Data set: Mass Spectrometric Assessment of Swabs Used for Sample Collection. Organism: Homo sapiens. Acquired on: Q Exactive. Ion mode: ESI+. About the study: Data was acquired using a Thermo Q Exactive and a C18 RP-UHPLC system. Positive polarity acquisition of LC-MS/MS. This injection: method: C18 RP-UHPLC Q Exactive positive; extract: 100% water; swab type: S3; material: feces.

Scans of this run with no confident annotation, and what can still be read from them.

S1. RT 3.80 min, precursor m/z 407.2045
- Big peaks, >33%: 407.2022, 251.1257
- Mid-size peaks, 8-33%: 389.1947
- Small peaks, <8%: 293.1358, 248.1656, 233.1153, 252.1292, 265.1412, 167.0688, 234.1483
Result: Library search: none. No confident formula. Neutral losses: H2O to 389.1947.

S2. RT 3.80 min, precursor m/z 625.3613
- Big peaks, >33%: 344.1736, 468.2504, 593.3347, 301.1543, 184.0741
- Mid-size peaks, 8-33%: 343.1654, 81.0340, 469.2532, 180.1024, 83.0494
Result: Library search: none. No confident formula. Neutral losses: CH4O to 593.3347. Small ions: 83.0494 C5H7O+, 81.0340 C5H5O+.

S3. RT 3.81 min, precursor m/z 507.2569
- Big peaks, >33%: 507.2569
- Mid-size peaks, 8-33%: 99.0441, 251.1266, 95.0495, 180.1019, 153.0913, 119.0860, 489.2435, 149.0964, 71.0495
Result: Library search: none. No confident formula. Small ions: 149.0964 C10H13O+, 119.0860 C9H11+, 99.0441 C5H7O2+, 95.0495 C6H7O+, 71.0495 C4H7O+.

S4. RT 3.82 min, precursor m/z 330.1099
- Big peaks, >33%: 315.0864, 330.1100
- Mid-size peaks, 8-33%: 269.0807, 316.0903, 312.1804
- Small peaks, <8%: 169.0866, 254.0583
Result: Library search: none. Formula candidates: C14H21NO6P+ (score 0.49, explains 87%).

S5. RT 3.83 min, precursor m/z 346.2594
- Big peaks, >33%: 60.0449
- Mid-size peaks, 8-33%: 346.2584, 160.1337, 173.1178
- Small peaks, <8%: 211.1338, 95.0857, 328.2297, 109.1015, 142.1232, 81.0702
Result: Tentative composition C18H36NO5+. This ion alone may not settle the call. Confidence 0.55.
Annotated peaks: 81.0702 = C6H9+ | 95.0857 = C7H11+ | 109.1015 = C8H13+ | 160.1337 = C8H18NO2+ | 173.1178 = C9H17O3+ | 346.2584 = C18H36NO5+ (precursor)

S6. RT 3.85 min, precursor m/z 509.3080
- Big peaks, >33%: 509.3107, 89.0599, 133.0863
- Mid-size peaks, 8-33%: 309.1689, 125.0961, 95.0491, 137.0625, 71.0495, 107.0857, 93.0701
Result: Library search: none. No confident formula. Small ions: 133.0863 C6H13O3+, 125.0961 C8H13O+, 107.0857 C8H11+, 95.0491 C6H7O+, 93.0701 C7H9+, 89.0599 C4H9O2+, 71.0495 C4H7O+.

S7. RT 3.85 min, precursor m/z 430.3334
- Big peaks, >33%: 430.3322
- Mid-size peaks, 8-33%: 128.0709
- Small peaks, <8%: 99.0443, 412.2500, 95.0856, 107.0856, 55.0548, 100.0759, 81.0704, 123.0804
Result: Composition C27H44NO3+; not identified further. This scan alone may not settle the call. Confidence 0.94.
Annotated peaks: 55.0548 = C4H7+ | 81.0704 = C6H9+ | 95.0856 = C7H11+ | 99.0443 = C5H7O2+ | 100.0759 = C5H10NO+ | 107.0856 = C8H11+ | 123.0804 = C8H11O+ | 128.0709 = C6H10NO2+ | 430.3322 = C27H44NO3+ (precursor)

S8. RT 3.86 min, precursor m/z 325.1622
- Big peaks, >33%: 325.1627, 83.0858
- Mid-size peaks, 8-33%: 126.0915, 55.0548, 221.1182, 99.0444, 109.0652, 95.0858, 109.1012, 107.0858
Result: Ion C15H26NaO6+, likely [M+Na]+ of C15H26O6; structure open. This ion alone may not settle the call. Confidence 0.79.
Annotated peaks: 55.0548 = C4H7+ | 83.0858 = C6H11+ | 95.0858 = C7H11+ | 99.0444 = C5H7O2+ | 107.0858 = C8H11+ | 109.0652 = C7H9O+ | 109.1012 = C8H13+ | 221.1182 = C13H17O3+ | 325.1627 = C15H26NaO6+ (precursor)

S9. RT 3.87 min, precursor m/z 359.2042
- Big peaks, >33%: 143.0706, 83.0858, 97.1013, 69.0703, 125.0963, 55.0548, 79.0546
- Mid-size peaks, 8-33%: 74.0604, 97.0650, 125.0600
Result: Tentative composition C16H32NaO7+. This spectrum alone may not be enough to confirm it. Confidence 0.59.
Annotated peaks: 55.0548 = C4H7+ | 69.0703 = C5H9+ | 79.0546 = C6H7+ | 83.0858 = C6H11+ | 97.0650 = C6H9O+ | 97.1013 = C7H13+ | 125.0600 = C7H9O2+ | 125.0963 = C8H13O+ | 143.0706 = C7H11O3+

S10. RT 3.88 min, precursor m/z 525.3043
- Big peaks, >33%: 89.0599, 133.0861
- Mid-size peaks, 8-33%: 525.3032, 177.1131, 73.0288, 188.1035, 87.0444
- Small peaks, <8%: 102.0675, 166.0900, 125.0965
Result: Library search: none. No confident formula. Small ions: 133.0861 C6H13O3+, 125.0965 C8H13O+, 89.0599 C4H9O2+, 87.0444 C4H7O2+, 73.0288 C3H5O2+.

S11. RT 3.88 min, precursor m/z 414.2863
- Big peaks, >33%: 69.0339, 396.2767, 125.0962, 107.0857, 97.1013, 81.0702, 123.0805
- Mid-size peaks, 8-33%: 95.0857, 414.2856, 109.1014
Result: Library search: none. Formula candidates: C22H40NO6+ (score 0.79, explains 91%). The first would be C22H39NO6 as [M+H]+. If C22H40NO6+: assigned ions: 396.2767 C22H38NO5+, 125.0962 C8H13O+, 123.0805 C8H11O+, 109.1014 C8H13+, 107.0857 C8H11+, 97.1013 C7H13+, 95.0857 C7H11+, 81.0702 C6H9+, 69.0339 C4H5O+. Neutral losses: H2O to 396.2767.

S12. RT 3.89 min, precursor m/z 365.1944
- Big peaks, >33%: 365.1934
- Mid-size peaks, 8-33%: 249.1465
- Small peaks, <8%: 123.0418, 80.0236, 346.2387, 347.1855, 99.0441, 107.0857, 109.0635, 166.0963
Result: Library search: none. No confident formula. Neutral losses: H2O to 347.1855. Small ions: 107.0857 C8H11+, 99.0441 C5H7O2+.

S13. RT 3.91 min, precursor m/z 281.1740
- Big peaks, >33%: 281.1731, 127.1120
- Mid-size peaks, 8-33%: 195.1022, 109.0652, 81.0701, 155.1071, 71.0494, 263.1636, 95.0858, 109.1013
Result: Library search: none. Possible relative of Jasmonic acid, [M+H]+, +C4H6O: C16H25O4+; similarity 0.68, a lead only. Formula candidates: C16H25O4+ (score 0.87, explains 92%). If C16H25O4+: main product ions: 263.1636 C16H23O3+, 195.1022 C11H15O3+, 155.1071 C9H15O2+, 127.1120 C8H15O+, 109.1013 C8H13+, 109.0652 C7H9O+, 95.0858 C7H11+, 81.0701 C6H9+, 71.0494 C4H7O+. Neutral losses: H2O to 263.1636.

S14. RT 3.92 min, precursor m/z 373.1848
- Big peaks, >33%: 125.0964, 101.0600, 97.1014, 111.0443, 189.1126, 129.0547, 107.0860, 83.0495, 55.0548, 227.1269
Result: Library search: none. No confident formula. Neutral losses: C6H10O4 to 227.1269. Small ions: 129.0547 C6H9O3+, 125.0964 C8H13O+, 111.0443 C6H7O2+, 107.0860 C8H11+, 101.0600 C5H9O2+, 97.1014 C7H13+, 83.0495 C5H7O+, 55.0548 C4H7+.

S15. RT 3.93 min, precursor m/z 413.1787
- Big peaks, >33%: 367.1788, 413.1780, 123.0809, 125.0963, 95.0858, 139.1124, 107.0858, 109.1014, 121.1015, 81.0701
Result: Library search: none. No confident formula. Small ions: 139.1124 C9H15O+, 125.0963 C8H13O+, 123.0809 C8H11O+, 121.1015 C9H13+, 109.1014 C8H13+, 107.0858 C8H11+, 95.0858 C7H11+, 81.0701 C6H9+.

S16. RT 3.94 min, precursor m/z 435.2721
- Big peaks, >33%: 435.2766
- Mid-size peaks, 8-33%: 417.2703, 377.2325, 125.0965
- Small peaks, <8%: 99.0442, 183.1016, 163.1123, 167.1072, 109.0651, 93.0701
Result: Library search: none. No confident formula. Small ions: 167.1072 C10H15O2+, 163.1123 C11H15O+, 125.0965 C8H13O+, 109.0651 C7H9O+, 99.0442 C5H7O2+, 93.0701 C7H9+.

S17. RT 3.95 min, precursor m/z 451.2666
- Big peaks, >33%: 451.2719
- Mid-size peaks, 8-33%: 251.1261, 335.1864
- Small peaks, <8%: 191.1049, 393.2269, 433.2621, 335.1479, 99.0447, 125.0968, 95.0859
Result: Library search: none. Formula candidates: C23H40NaO7+ (score 0.18, explains 81%). Small ions: 125.0968 C8H13O+, 99.0447 C5H7O2+, 95.0859 C7H11+.

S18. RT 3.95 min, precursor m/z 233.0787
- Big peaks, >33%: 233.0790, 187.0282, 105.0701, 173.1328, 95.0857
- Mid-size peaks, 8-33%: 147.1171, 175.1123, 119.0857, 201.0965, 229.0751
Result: Ion C11H14NaO4+, likely [M+Na]+ of C11H14O4; structure open.

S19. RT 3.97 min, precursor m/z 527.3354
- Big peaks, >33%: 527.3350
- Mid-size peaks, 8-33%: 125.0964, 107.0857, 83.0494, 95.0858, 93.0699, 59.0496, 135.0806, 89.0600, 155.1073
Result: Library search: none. No confident formula. Small ions: 155.1073 C9H15O2+, 135.0806 C9H11O+, 125.0964 C8H13O+, 107.0857 C8H11+, 95.0858 C7H11+, 93.0699 C7H9+, 89.0600 C4H9O2+, 83.0494 C5H7O+, 59.0496 C3H7O+.

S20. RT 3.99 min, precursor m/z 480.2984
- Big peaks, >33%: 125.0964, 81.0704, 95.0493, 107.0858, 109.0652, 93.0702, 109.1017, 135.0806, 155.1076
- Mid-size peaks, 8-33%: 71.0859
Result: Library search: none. Formula candidates: C23H46NO7S+ (score 0.15, explains 100%). Small ions: 155.1076 C9H15O2+, 135.0806 C9H11O+, 125.0964 C8H13O+, 109.1017 C8H13+, 109.0652 C7H9O+, 107.0858 C8H11+, 95.0493 C6H7O+, 93.0702 C7H9+, 81.0704 C6H9+, 71.0859 C5H11+.

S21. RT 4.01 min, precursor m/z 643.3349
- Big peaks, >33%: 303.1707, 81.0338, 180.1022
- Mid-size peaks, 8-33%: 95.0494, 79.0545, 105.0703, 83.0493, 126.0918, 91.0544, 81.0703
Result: Ion C33H47N4O9+, likely [M+H]+ of C33H46N4O9; structure open. This scan alone may not settle the call. Confidence 0.71.
Annotated peaks: 79.0545 = C6H7+ | 81.0338 = C5H5O+ | 81.0703 = C6H9+ | 83.0493 = C5H7O+ | 91.0544 = C7H7+ | 95.0494 = C6H7O+ | 105.0703 = C8H9+ | 126.0918 = C7H12NO+ | 180.1022 = C10H14NO2+ | 303.1707 = C17H23N2O3+

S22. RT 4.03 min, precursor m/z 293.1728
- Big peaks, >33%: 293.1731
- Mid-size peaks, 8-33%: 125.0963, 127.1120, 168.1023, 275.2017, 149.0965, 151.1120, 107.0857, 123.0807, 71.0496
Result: Tentative composition C15H26NaO4+. This ion alone may not settle the call. Confidence 0.76.
Annotated peaks: 71.0496 = C4H7O+ | 107.0857 = C8H11+ | 123.0807 = C8H11O+ | 125.0963 = C8H13O+ | 127.1120 = C8H15O+ | 149.0965 = C10H13O+ | 151.1120 = C10H15O+ | 293.1731 = C15H26NaO4+ (precursor)

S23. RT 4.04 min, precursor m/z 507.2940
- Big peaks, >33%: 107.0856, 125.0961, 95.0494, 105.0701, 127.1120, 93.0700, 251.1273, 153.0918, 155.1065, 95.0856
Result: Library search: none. No confident formula. Small ions: 153.0918 C9H13O2+, 127.1120 C8H15O+, 125.0961 C8H13O+, 107.0856 C8H11+, 105.0701 C8H9+, 95.0856 C7H11+, 95.0494 C6H7O+, 93.0700 C7H9+.

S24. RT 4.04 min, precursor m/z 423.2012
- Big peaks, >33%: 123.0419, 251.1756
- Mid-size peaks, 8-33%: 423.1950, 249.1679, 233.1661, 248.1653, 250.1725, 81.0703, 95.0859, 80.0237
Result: Tentative composition C20H32NaO8+. This ion alone may not settle the call. Confidence 0.64.
Annotated peaks: 81.0703 = C6H9+ | 95.0859 = C7H11+ | 123.0419 = C5H8NaO2+ | 250.1725 = C19H22+• | 423.1950 = C20H32NaO8+ (precursor)

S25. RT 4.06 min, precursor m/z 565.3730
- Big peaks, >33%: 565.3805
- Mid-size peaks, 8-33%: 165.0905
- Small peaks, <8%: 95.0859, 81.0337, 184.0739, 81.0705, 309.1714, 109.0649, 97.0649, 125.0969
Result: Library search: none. No confident formula. Small ions: 125.0969 C8H13O+, 109.0649 C7H9O+, 97.0649 C6H9O+, 95.0859 C7H11+, 81.0705 C6H9+, 81.0337 C5H5O+.

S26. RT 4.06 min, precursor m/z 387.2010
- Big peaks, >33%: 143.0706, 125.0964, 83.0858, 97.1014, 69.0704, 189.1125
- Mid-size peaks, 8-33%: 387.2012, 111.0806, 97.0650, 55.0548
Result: Ion C19H31O8+, likely [M+H]+ of C19H30O8; structure open. Confidence 0.80.
Annotated peaks: 55.0548 = C4H7+ | 69.0704 = C5H9+ | 83.0858 = C6H11+ | 97.0650 = C6H9O+ | 97.1014 = C7H13+ | 111.0806 = C7H11O+ | 125.0964 = C8H13O+ | 143.0706 = C7H11O3+ | 189.1125 = C9H17O4+ | 387.2012 = C19H31O8+ (precursor)

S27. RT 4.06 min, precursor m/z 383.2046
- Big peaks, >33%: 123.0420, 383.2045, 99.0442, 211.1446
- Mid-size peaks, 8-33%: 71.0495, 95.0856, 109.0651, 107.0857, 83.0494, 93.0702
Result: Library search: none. No confident formula. Small ions: 109.0651 C7H9O+, 107.0857 C8H11+, 99.0442 C5H7O2+, 95.0856 C7H11+, 93.0702 C7H9+, 83.0494 C5H7O+, 71.0495 C4H7O+.

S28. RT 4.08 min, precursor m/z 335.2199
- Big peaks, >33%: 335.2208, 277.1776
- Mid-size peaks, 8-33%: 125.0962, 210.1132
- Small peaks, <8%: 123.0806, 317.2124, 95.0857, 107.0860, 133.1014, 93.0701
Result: Ion C18H32NaO4+, likely [M+Na]+ of C18H32O4; structure open. This scan alone may not settle the call. Confidence 0.90.
Annotated peaks: 93.0701 = C7H9+ | 95.0857 = C7H11+ | 107.0860 = C8H11+ | 123.0806 = C8H11O+ | 125.0962 = C8H13O+ | 133.1014 = C10H13+ | 277.1776 = C15H26NaO3+ | 335.2208 = C18H32NaO4+ (precursor)

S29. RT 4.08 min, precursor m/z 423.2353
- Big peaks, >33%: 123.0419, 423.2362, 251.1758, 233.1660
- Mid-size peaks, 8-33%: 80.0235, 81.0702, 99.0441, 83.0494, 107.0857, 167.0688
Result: Tentative composition C21H36NaO7+. This spectrum alone may not be enough to confirm it. Confidence 0.51.
Annotated peaks: 81.0702 = C6H9+ | 83.0494 = C5H7O+ | 99.0441 = C5H7O2+ | 107.0857 = C8H11+ | 123.0419 = C5H8NaO2+ | 167.0688 = C7H12NaO3+ | 423.2362 = C21H36NaO7+ (precursor)

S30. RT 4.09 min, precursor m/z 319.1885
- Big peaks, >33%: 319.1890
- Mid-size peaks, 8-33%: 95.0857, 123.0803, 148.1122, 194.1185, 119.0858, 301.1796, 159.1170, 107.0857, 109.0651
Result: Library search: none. No confident formula. Neutral losses: H2O to 301.1796. Small ions: 148.1122 C10H14N+, 119.0858 C9H11+, 109.0651 C7H9O+, 107.0857 C8H11+, 95.0857 C7H11+.
